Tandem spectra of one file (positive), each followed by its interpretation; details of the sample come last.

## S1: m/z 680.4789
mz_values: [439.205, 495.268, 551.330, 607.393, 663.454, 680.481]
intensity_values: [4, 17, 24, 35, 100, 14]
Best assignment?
Precursor loses NH3 to 663.454. Fragments: 663.454 C42H64O4P+, 607.393 C38H56O4P+, 551.330 C34H48O4P+, 495.268 C30H40O4P+. [M+NH4]+ of C42H63O4P, probably Tris(2,4-di-tert-butylphenyl)phosphate, CC(C)(C)c1ccc(OP(=O)(Oc2ccc(C(C)(C)C)cc2C(C)(C)C)Oc2ccc(C(C)(C)C)cc2C(C)(C)C)c(C(C)(C)C)c1. Likely class: Organic phosphoric acids and derivatives. (p = 0.73). RT = 7.6 min.
Chance of each structure for C42H63O4P [M+NH4]+: Tris(2,4-di-tert-butylphenyl)phosphate, CC(C)(C)c1ccc(OP(=O)(Oc2ccc(C(C)(C)C)cc2C(C)(C)C)Oc2ccc(C(C)(C)C)cc2C(C)(C)C)c(C(C)(C)C)c1, p=0.73; tris(3,5-ditert-butylphenyl) phosphate, CC(C)(C)c1cc(OP(=O)(Oc2cc(C(C)(C)C)cc(C(C)(C)C)c2)Oc2cc(C(C)(C)C)cc(C(C)(C)C)c2)cc(C(C)(C)C)c1, p=0.04; something else, p=0.23

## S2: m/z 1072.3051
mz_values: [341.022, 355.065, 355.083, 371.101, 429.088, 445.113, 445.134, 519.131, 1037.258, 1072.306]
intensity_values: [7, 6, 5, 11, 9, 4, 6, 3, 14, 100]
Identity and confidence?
Likely siloxane background ion. This scan alone may not settle the call. (p = 0.93). RT = 7.6 min

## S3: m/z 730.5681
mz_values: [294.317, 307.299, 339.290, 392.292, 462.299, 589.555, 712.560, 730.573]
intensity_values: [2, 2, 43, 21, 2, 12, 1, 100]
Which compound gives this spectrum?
Fragments: 392.292 C20H43NO4P+, 339.290 C21H39O3+. Tentatively the lipid PE O-36:2 (C41H80NO7P, [M+H]+). (p = 0.55). RT = 7.6 min

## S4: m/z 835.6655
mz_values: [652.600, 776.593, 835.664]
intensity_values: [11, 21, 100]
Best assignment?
Precursor loses C3H9N to 776.593. [M+Na]+ of SM 42:2;O2, C47H93N2O6P. (p = 0.95). RT = 7.7 min

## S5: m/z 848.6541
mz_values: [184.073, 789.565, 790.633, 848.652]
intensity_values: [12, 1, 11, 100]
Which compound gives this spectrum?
Ion formula probably C50H91NO7P+. (p = 0.65). RT = 7.7 min

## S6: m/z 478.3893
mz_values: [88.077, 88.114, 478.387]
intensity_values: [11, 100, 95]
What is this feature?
Ion formula probably C29H52NO4+. This scan alone may not settle the call. RT = 7.7 min

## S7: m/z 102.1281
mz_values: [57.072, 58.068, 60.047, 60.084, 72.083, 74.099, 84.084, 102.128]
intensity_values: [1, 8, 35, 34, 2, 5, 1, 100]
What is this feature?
Ion formula probably C6H16N+. RT = 7.7 min

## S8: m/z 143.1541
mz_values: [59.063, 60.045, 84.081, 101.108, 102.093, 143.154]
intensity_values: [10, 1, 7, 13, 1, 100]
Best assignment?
Precursor loses C3H6 to 101.108, C3H9N to 84.081. Likely formula C8H18N2 ([M+H]+, ion C8H19N2+). Likely class: Organonitrogen compounds. (p = 0.87). RT = 7.7 min.
Chance of each structure for C8H18N2 [M+H]+: N,N'-di(propan-2-yl)ethene-1,2-diamine, CC(C)NC=CNC(C)C, p=0.06; N,N'-di(propan-2-yl)ethanimidamide, CC(=NC(C)C)NC(C)C, p=0.06; something else, p=0.88

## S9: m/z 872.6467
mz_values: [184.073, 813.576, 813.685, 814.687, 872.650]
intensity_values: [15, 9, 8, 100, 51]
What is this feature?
The ion is C50H92NNaO7P+. Some main peaks are unassigned, so the spectrum may be mixed. RT = 7.8 min

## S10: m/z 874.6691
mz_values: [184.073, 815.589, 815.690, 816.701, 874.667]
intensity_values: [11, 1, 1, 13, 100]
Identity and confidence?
Ion formula probably C52H93NO7P+. RT = 7.8 min

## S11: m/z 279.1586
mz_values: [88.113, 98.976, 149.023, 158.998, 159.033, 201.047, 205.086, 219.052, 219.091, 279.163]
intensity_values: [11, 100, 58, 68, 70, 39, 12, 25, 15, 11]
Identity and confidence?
Likely calcium adduct ion: CaC10H27N2O4+. (p = 0.73). RT = 7.9 min

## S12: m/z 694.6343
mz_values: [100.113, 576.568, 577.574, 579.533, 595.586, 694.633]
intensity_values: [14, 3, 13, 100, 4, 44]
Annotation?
Fragments: 579.533 C37H71O4+, 577.574 C42H73+. Ion formula probably C43H84NO5+. (p = 0.70). RT = 8.0 min

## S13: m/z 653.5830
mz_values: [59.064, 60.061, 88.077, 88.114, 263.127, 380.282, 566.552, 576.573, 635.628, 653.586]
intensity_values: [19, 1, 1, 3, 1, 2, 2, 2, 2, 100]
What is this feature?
Ion formula probably C39H77N2O5+. This scan alone may not settle the call. RT = 8.0 min

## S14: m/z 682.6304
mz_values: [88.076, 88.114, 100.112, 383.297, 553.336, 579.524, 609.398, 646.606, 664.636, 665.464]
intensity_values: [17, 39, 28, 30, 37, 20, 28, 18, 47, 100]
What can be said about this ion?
Ion formula probably C42H84NO5+. This scan alone may not settle the call. RT = 8.0 min

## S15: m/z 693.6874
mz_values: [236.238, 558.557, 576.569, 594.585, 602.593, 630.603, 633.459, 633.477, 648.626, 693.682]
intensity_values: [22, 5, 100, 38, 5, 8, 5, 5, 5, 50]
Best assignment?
Candidate ion formulas, none certain: C44H89N2O3+ (score 0.66, explains 58%). The first would be C44H88N2O3 as [M+H]+. If C44H89N2O3+: peaks explained: 648.626 C42H82NO3+, 594.585 C38H76NO3+, 576.569 C38H74NO2+, 236.238 C16H30N+. RT = 8.0 min

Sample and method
Organism or sample type: Homo sapiens
Sample: clinical group: scleroderma with PAH; treatment: peak exercise; method: reversed-phase LC-MS, positive mode, QTOF; material: plasma
Project: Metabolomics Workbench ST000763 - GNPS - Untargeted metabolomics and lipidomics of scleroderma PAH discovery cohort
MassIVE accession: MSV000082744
